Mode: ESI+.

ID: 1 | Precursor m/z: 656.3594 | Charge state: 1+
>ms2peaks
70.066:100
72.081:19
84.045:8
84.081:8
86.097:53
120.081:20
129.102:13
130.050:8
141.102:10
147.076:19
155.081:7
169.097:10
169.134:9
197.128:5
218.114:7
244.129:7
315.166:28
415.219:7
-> Fragments with one fitting formula: 169.134 C9H17N2O+, 169.097 C8H13N2O2+, 155.081 C7H11N2O2+, 147.076 C5H11N2O3+, 141.102 C7H13N2O+, 130.050 C5H8NO3+, 129.102 C6H13N2O+, 120.081 C8H10N+, 86.097 C5H12N+, 84.081 C5H10N+, 84.045 C4H6NO+, 72.081 C4H10N+, 70.066 C4H8N+. Often a marker: 120.081 (phenylalanine immonium), 86.097 (leucine or isoleucine immonium), 70.066 (proline immonium); isomers are possible. No confident formula. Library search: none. Observed at 8.0 min.

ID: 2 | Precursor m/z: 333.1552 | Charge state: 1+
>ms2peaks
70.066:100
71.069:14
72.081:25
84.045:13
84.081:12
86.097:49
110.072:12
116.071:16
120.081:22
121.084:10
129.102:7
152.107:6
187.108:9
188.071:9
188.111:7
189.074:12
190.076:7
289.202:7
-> Fragments with one fitting formula: 152.107 C9H14NO+, 129.102 C6H13N2O+, 120.081 C8H10N+, 116.071 C5H10NO2+, 110.072 C5H8N3+, 86.097 C5H12N+, 84.081 C5H10N+, 84.045 C4H6NO+, 72.081 C4H10N+, 70.066 C4H8N+. Often a marker: 120.081 (phenylalanine immonium), 86.097 (leucine or isoleucine immonium), 70.066 (proline immonium); isomers are possible. Ranked ion formulas (unconfirmed): C16H21N4O4+ 0.18. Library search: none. Observed at 7.8 min.

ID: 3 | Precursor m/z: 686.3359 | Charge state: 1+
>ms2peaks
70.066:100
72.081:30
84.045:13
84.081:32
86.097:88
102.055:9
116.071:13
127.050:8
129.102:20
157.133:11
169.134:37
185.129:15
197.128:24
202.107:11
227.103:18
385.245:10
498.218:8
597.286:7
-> Fragments with one fitting formula: 169.134 C9H17N2O+, 129.102 C6H13N2O+, 127.050 C5H7N2O2+, 116.071 C5H10NO2+, 102.055 C4H8NO2+, 86.097 C5H12N+, 84.081 C5H10N+, 84.045 C4H6NO+, 72.081 C4H10N+, 70.066 C4H8N+. Often a marker: 86.097 (leucine or isoleucine immonium), 84.081 (lysine or pipecolate immonium), 70.066 (proline immonium); isomers are possible. No confident formula. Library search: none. Observed at 7.7 min.

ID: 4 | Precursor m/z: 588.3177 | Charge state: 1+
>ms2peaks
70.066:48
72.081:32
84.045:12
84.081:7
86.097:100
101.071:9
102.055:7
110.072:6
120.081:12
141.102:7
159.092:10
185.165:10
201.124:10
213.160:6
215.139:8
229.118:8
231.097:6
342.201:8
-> Fragments with one fitting formula: 159.092 C10H11N2+, 141.102 C7H13N2O+, 120.081 C8H10N+, 110.072 C5H8N3+, 102.055 C4H8NO2+, 101.071 C4H9N2O+, 86.097 C5H12N+, 84.081 C5H10N+, 84.045 C4H6NO+, 72.081 C4H10N+, 70.066 C4H8N+. Often a marker: 86.097 (leucine or isoleucine immonium), 70.066 (proline immonium); isomers are possible. Ranked ion formulas (unconfirmed): C33H42N5O5+ 0.09. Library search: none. Observed at 8.1 min.

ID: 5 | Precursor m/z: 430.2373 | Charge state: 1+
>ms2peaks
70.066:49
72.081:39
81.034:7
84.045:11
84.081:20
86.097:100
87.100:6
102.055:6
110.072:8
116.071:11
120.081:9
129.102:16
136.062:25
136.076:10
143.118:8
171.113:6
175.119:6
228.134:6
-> Fragments with one fitting formula: 143.118 C7H15N2O+, 136.076 C8H10NO+, 136.062 C5H6N5+, 129.102 C6H13N2O+, 120.081 C8H10N+, 116.071 C5H10NO2+, 110.072 C5H8N3+, 102.055 C4H8NO2+, 86.097 C5H12N+, 84.081 C5H10N+, 84.045 C4H6NO+, 81.034 C5H5O+, 72.081 C4H10N+, 70.066 C4H8N+. Often a marker: 136.062 (protonated adenine), 86.097 (leucine or isoleucine immonium), 84.081 (lysine or pipecolate immonium); isomers are possible. Ranked ion formulas (unconfirmed): C20H36N3O5S+ 0.12. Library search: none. Observed at 7.7 min.

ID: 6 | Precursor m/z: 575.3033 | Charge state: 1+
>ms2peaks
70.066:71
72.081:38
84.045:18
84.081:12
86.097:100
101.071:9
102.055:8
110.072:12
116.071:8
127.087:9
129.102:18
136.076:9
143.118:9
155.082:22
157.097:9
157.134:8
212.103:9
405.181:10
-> Tentative composition C24H43N6O10+. This spectrum alone may not be enough to confirm it. Observed at 7.7 min.
Fragment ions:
  70.066 = C4H8N+
  72.081 = C4H10N+
  84.045 = C4H6NO+
  84.081 = C5H10N+
  86.097 = C5H12N+
  101.071 = C4H9N2O+
  102.055 = C4H8NO2+
  110.072 = C5H8N3+
  116.071 = C5H10NO2+
  127.087 = C6H11N2O+
  129.102 = C6H13N2O+
  136.076 = C8H10NO+
  143.118 = C7H15N2O+
  155.082 = C7H11N2O2+
  157.097 = C7H13N2O2+
  157.134 = C8H17N2O+
  212.103 = C9H14N3O3+

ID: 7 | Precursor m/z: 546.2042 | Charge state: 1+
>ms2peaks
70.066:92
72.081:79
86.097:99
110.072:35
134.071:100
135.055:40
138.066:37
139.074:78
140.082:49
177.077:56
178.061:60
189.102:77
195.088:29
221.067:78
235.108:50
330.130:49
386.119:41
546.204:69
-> Fragments with one fitting formula: 140.082 C6H10N3O+, 138.066 C6H8N3O+, 134.071 C7H8N3+, 110.072 C5H8N3+, 86.097 C5H12N+, 72.081 C4H10N+, 70.066 C4H8N+. Often a marker: 110.072 (histidine immonium), 86.097 (leucine or isoleucine immonium), 70.066 (proline immonium); isomers are possible. Ranked ion formulas (unconfirmed): C21H32N5O12+ 0.37. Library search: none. Observed at 7.6 min.

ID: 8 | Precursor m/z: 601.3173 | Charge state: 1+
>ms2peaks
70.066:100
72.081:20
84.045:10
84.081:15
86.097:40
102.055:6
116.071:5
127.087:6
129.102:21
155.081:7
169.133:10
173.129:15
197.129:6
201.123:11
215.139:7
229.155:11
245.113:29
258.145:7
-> Fragments with one fitting formula: 173.129 C8H17N2O2+, 155.081 C7H11N2O2+, 129.102 C6H13N2O+, 127.087 C6H11N2O+, 116.071 C5H10NO2+, 102.055 C4H8NO2+, 86.097 C5H12N+, 84.081 C5H10N+, 84.045 C4H6NO+, 72.081 C4H10N+, 70.066 C4H8N+. Often a marker: 86.097 (leucine or isoleucine immonium), 84.081 (lysine or pipecolate immonium), 70.066 (proline immonium); isomers are possible. Ranked ion formulas (unconfirmed): C25H49N2O14+ 0.29. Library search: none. Observed at 7.8 min.

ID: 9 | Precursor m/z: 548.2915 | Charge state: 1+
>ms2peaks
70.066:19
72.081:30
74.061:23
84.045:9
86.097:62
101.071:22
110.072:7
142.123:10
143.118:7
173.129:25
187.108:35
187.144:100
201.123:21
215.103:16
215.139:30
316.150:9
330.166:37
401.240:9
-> Fragments with one fitting formula: 173.129 C8H17N2O2+, 143.118 C7H15N2O+, 142.123 C8H16NO+, 110.072 C5H8N3+, 101.071 C4H9N2O+, 86.097 C5H12N+, 84.045 C4H6NO+, 74.061 C3H8NO+, 72.081 C4H10N+, 70.066 C4H8N+. Often a marker: 86.097 (leucine or isoleucine immonium), 70.066 (proline immonium); isomers are possible. No confident formula. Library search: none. Observed at 7.7 min.

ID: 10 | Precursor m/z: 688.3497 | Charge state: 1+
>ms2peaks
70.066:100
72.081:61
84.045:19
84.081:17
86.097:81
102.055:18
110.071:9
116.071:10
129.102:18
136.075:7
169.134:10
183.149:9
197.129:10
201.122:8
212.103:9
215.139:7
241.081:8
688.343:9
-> Fragments with one fitting formula: 169.134 C9H17N2O+, 129.102 C6H13N2O+, 116.071 C5H10NO2+, 110.071 C5H8N3+, 102.055 C4H8NO2+, 86.097 C5H12N+, 84.081 C5H10N+, 84.045 C4H6NO+, 72.081 C4H10N+, 70.066 C4H8N+. Often a marker: 86.097 (leucine or isoleucine immonium), 84.081 (lysine or pipecolate immonium), 84.045 (glutamate or glutamine fragment); isomers are possible. No confident formula. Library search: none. Observed at 7.8 min.

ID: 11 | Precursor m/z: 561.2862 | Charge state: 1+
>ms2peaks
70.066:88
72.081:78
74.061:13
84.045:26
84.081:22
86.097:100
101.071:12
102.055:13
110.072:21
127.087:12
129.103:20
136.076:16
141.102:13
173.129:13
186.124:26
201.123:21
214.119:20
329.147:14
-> Fragments with one fitting formula: 173.129 C8H17N2O2+, 141.102 C7H13N2O+, 136.076 C8H10NO+, 129.103 C6H13N2O+, 127.087 C6H11N2O+, 110.072 C5H8N3+, 102.055 C4H8NO2+, 101.071 C4H9N2O+, 86.097 C5H12N+, 84.081 C5H10N+, 84.045 C4H6NO+, 74.061 C3H8NO+, 72.081 C4H10N+, 70.066 C4H8N+. Often a marker: 136.076 (tyrosine immonium), 110.072 (histidine immonium), 86.097 (leucine or isoleucine immonium); isomers are possible. No confident formula. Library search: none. Observed at 7.7 min.

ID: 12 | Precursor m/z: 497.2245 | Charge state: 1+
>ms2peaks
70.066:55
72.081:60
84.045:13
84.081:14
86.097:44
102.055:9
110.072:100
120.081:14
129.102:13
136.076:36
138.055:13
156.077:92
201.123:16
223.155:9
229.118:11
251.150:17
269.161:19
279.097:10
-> Fragments with one fitting formula: 156.077 C6H10N3O2+, 138.055 C7H8NO2+, 136.076 C8H10NO+, 129.102 C6H13N2O+, 120.081 C8H10N+, 110.072 C5H8N3+, 102.055 C4H8NO2+, 86.097 C5H12N+, 84.081 C5H10N+, 84.045 C4H6NO+, 72.081 C4H10N+. Often a marker: 136.076 (tyrosine immonium), 110.072 (histidine immonium), 86.097 (leucine or isoleucine immonium); isomers are possible. No confident formula. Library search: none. Observed at 7.6 min.

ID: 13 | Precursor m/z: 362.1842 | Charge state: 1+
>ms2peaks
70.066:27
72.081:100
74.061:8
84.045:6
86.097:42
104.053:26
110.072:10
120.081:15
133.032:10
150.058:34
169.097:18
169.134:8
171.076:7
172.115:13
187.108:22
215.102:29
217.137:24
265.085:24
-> Fragments with one fitting formula: 171.076 C7H11N2O3+, 169.134 C9H17N2O+, 169.097 C8H13N2O2+, 120.081 C8H10N+, 110.072 C5H8N3+, 86.097 C5H12N+, 84.045 C4H6NO+, 74.061 C3H8NO+, 72.081 C4H10N+, 70.066 C4H8N+. Often a marker: 120.081 (phenylalanine immonium), 86.097 (leucine or isoleucine immonium), 70.066 (proline immonium); isomers are possible. No confident formula. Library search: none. Observed at 7.5 min.

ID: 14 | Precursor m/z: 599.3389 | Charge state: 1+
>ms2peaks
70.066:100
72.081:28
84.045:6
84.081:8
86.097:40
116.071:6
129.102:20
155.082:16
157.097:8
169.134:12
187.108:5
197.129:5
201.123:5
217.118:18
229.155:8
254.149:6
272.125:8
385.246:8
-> Tentative composition C27H47N6O9+. Observed at 7.9 min.
Fragment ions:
  70.066 = C4H8N+
  72.081 = C4H10N+
  84.045 = C4H6NO+
  84.081 = C5H10N+
  86.097 = C5H12N+
  116.071 = C5H10NO2+
  129.102 = C6H13N2O+
  155.082 = C7H11N2O2+
  157.097 = C7H13N2O2+
  169.134 = C9H17N2O+
  187.108 = C8H15N2O3+
  197.129 = C10H17N2O2+
  201.123 = C9H17N2O3+
  217.118 = C9H17N2O4+
  229.155 = C11H21N2O3+
  272.125 = C11H18N3O5+

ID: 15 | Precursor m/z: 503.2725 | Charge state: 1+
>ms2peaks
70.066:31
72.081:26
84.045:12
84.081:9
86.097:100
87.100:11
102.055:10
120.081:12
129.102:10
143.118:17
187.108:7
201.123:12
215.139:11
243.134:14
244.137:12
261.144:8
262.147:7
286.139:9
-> Ion C22H39N4O9+, likely [M+H]+ of C22H38N4O9; structure open. Observed at 7.9 min.
Fragment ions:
  70.066 = C4H8N+
  72.081 = C4H10N+
  84.045 = C4H6NO+
  84.081 = C5H10N+
  86.097 = C5H12N+
  102.055 = C4H8NO2+
  120.081 = C8H10N+
  129.102 = C6H13N2O+
  143.118 = C7H15N2O+
  187.108 = C8H15N2O3+
  201.123 = C9H17N2O3+
  215.139 = C10H19N2O3+
  243.134 = C11H19N2O4+
  261.144 = C11H21N2O5+
  286.139 = C12H20N3O5+
Possible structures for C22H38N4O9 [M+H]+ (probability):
  CC(C)CC(N)C(=O)NC(CCC(=O)O)C(=O)NC(CCC(=O)O)C(=O)NC(CC(C)C)C(=O)O (0.13)
  other (0.87)

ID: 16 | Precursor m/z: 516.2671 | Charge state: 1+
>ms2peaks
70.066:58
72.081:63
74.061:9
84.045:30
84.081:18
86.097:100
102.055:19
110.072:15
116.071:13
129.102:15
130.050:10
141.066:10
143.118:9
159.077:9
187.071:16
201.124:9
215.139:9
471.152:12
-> Fragments with one fitting formula: 159.077 C6H11N2O3+, 143.118 C7H15N2O+, 141.066 C6H9N2O2+, 130.050 C5H8NO3+, 129.102 C6H13N2O+, 116.071 C5H10NO2+, 110.072 C5H8N3+, 102.055 C4H8NO2+, 86.097 C5H12N+, 84.081 C5H10N+, 84.045 C4H6NO+, 74.061 C3H8NO+, 72.081 C4H10N+, 70.066 C4H8N+. Often a marker: 86.097 (leucine or isoleucine immonium), 84.081 (lysine or pipecolate immonium), 84.045 (glutamate or glutamine fragment); isomers are possible. No confident formula. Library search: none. Observed at 7.5 min.

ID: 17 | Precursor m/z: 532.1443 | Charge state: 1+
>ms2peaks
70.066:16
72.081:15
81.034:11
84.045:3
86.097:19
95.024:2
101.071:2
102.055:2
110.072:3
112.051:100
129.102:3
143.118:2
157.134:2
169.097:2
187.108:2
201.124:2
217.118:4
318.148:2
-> Fragments with one fitting formula: 112.051 C4H6N3O+, 86.097 C5H12N+, 81.034 C5H5O+, 72.081 C4H10N+, 70.066 C4H8N+. Often a marker: 86.097 (leucine or isoleucine immonium), 70.066 (proline immonium); isomers are possible. No confident formula. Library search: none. Observed at 7.7 min.

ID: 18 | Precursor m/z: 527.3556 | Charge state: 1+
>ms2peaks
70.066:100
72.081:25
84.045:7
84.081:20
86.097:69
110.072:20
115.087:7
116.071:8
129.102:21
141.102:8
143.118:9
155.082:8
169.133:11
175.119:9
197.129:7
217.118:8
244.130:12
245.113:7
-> Fragments with one fitting formula: 155.082 C7H11N2O2+, 143.118 C7H15N2O+, 141.102 C7H13N2O+, 129.102 C6H13N2O+, 116.071 C5H10NO2+, 115.087 C5H11N2O+, 110.072 C5H8N3+, 86.097 C5H12N+, 84.081 C5H10N+, 84.045 C4H6NO+, 72.081 C4H10N+, 70.066 C4H8N+. Often a marker: 110.072 (histidine immonium), 86.097 (leucine or isoleucine immonium), 84.081 (lysine or pipecolate immonium); isomers are possible. No confident formula. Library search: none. Observed at 7.5 min.

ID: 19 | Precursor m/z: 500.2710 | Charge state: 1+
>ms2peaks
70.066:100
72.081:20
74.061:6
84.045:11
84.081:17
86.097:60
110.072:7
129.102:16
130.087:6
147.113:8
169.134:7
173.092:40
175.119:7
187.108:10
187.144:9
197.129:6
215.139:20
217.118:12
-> Tentative composition C22H38N5O8+. Observed at 7.5 min.
Fragment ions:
  70.066 = C4H8N+
  72.081 = C4H10N+
  74.061 = C3H8NO+
  84.045 = C4H6NO+
  84.081 = C5H10N+
  86.097 = C5H12N+
  110.072 = C5H8N3+
  129.102 = C6H13N2O+
  130.087 = C6H12NO2+
  147.113 = C6H15N2O2+
  169.134 = C9H17N2O+
  173.092 = C7H13N2O3+
  175.119 = C6H15N4O2+
  187.108 = C8H15N2O3+
  187.144 = C9H19N2O2+
  197.129 = C10H17N2O2+
  215.139 = C10H19N2O3+
  217.118 = C9H17N2O4+

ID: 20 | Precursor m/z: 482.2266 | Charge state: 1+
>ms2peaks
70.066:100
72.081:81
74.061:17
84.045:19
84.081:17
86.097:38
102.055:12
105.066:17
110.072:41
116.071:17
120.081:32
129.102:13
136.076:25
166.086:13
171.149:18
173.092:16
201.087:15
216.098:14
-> Fragments with one fitting formula: 173.092 C7H13N2O3+, 171.149 C9H19N2O+, 136.076 C8H10NO+, 129.102 C6H13N2O+, 120.081 C8H10N+, 116.071 C5H10NO2+, 110.072 C5H8N3+, 105.066 C3H9N2O2+, 102.055 C4H8NO2+, 86.097 C5H12N+, 84.081 C5H10N+, 84.045 C4H6NO+, 74.061 C3H8NO+, 72.081 C4H10N+, 70.066 C4H8N+. Often a marker: 136.076 (tyrosine immonium), 120.081 (phenylalanine immonium), 110.072 (histidine immonium); isomers are possible. No confident formula. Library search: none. Observed at 7.6 min.

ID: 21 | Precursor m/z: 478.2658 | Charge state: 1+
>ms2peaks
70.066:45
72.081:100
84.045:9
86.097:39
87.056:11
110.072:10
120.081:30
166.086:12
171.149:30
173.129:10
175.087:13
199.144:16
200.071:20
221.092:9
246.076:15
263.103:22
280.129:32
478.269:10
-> Fragments with one fitting formula: 173.129 C8H17N2O2+, 171.149 C9H19N2O+, 120.081 C8H10N+, 110.072 C5H8N3+, 87.056 C3H7N2O+, 86.097 C5H12N+, 84.045 C4H6NO+, 72.081 C4H10N+, 70.066 C4H8N+. Often a marker: 120.081 (phenylalanine immonium), 86.097 (leucine or isoleucine immonium), 70.066 (proline immonium); isomers are possible. Ranked ion formulas (unconfirmed): C23H36N5O6+ 0.17. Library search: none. Observed at 8.0 min.

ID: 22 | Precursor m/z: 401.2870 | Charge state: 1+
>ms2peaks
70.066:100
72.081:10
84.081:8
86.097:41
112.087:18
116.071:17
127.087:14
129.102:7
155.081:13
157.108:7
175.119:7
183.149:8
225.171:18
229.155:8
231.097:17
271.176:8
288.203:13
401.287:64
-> Ion C18H37N6O4+, likely [M+H]+ of C18H36N6O4; structure open. Class: Polypeptides. Observed at 7.6 min.
Fragment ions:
  70.066 = C4H8N+
  72.081 = C4H10N+
  84.081 = C5H10N+
  86.097 = C5H12N+
  112.087 = C5H10N3+
  116.071 = C5H10NO2+
  127.087 = C6H11N2O+
  129.102 = C6H13N2O+
  155.081 = C7H11N2O2+
  157.108 = C6H13N4O+
  175.119 = C6H15N4O2+
  183.149 = C10H19N2O+
  225.171 = C11H21N4O+
  229.155 = C11H21N2O3+
  231.097 = C7H13N5O4+•
  271.176 = C12H23N4O3+
  288.203 = C12H26N5O3+
  401.287 = C18H37N6O4+ precursor
Possible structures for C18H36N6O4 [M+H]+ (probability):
  Arg-Ile-Ile, CCC(C)C(NC(=O)C(NC(=O)C(N)CCCN=C(N)N)C(C)CC)C(=O)O (0.08)
  Arg-Ile-Leu, CCC(C)C(NC(=O)C(N)CCCN=C(N)N)C(=O)NC(CC(C)C)C(=O)O (0.04)
  Arg-Leu-Ile, CCC(C)C(NC(=O)C(CC(C)C)NC(=O)C(N)CCCN=C(N)N)C(=O)O (0.04)
  other (0.84)

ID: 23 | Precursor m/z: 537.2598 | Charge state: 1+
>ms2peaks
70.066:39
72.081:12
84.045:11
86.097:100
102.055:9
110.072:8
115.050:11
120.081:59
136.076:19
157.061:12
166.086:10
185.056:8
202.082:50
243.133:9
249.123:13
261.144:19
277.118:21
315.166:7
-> Fragments with one fitting formula: 157.061 C6H9N2O3+, 136.076 C8H10NO+, 120.081 C8H10N+, 115.050 C4H7N2O2+, 110.072 C5H8N3+, 102.055 C4H8NO2+, 86.097 C5H12N+, 84.045 C4H6NO+, 72.081 C4H10N+, 70.066 C4H8N+. Often a marker: 136.076 (tyrosine immonium), 120.081 (phenylalanine immonium), 86.097 (leucine or isoleucine immonium); isomers are possible. No confident formula. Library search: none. Observed at 8.0 min.

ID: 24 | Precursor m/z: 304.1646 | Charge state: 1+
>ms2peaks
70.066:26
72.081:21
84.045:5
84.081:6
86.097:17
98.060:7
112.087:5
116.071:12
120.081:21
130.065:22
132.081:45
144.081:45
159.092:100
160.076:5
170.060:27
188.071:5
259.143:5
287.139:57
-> Likely tryptophylvaline, CC(C)C(NC(=O)C(N)Cc1c[nH]c2ccccc12)C(=O)O or a close isomer (C16H21N3O3, [M+H]+). Class: Carboxylic acids and derivatives. Observed at 7.9 min.
Fragment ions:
  70.066 = C4H8N+
  72.081 = C4H10N+
  84.045 = C4H6NO+
  84.081 = C5H10N+
  86.097 = C5H12N+
  98.060 = C5H8NO+
  112.087 = C5H10N3+
  116.071 = C5H10NO2+
  120.081 = C8H10N+
  130.065 = C9H8N+
  132.081 = C9H10N+
  144.081 = C10H10N+
  159.092 = C10H11N2+
  160.076 = C10H10NO+
  170.060 = C11H8NO+
  188.071 = C11H10NO2+
  287.139 = C16H19N2O3+ loss of NH3
Possible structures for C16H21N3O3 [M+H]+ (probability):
  tryptophylvaline, CC(C)C(NC(=O)C(N)Cc1c[nH]c2ccccc12)C(=O)O (0.73)
  other (0.27)

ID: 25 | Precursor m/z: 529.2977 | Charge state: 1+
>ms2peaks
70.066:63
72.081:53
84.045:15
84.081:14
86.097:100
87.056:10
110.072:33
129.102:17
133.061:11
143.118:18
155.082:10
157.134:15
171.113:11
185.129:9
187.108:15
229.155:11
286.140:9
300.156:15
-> Fragments with one fitting formula: 171.113 C8H15N2O2+, 157.134 C8H17N2O+, 155.082 C7H11N2O2+, 143.118 C7H15N2O+, 129.102 C6H13N2O+, 110.072 C5H8N3+, 87.056 C3H7N2O+, 86.097 C5H12N+, 84.081 C5H10N+, 84.045 C4H6NO+, 72.081 C4H10N+, 70.066 C4H8N+. Often a marker: 110.072 (histidine immonium), 86.097 (leucine or isoleucine immonium), 70.066 (proline immonium); isomers are possible. Ranked ion formulas (unconfirmed): C23H41N6O8+ 0.20. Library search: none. Observed at 7.6 min.

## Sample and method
Sample origin: Streptomyces clavuligerus
Mass spectrometer: Q Exactive
Genotype: nocE overexpression
Extract: methanol
Title: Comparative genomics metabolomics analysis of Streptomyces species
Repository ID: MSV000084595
